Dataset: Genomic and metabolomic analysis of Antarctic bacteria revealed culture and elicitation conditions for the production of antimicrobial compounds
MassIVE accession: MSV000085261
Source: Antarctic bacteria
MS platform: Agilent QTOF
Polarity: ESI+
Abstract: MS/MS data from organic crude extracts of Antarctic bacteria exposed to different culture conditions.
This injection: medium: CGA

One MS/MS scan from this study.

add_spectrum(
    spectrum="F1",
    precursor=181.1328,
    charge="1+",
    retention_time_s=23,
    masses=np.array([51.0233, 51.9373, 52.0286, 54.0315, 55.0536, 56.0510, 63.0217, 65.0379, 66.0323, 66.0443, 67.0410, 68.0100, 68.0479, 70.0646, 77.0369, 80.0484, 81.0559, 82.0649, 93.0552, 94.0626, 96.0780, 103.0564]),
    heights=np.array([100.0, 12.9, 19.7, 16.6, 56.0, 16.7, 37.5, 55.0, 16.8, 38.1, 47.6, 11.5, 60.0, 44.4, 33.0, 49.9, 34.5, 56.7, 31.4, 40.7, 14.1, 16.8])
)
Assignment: Likely formula C10H16N2O ([M+H]+, ion C10H17N2O+).
Assigned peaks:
  82.0649 = C5H8N+ (C5H9NO lost)
  80.0484 = C5H6N+ (C5H11NO lost)
  77.0369 = C6H5+ (C4H12N2O lost)
  70.0646 = C4H8N+ (C6H9NO lost)
  68.0479 = C4H6N+ (C6H11NO lost)
  66.0323 = C4H4N+ (C6H13NO lost)
  65.0379 = C5H5+ (C5H12N2O lost)
  63.0217 = C5H3+ (C5H14N2O lost)
  55.0536 = C4H7+ (C6H10N2O lost)
  51.0233 = C4H3+ (C6H14N2O lost)
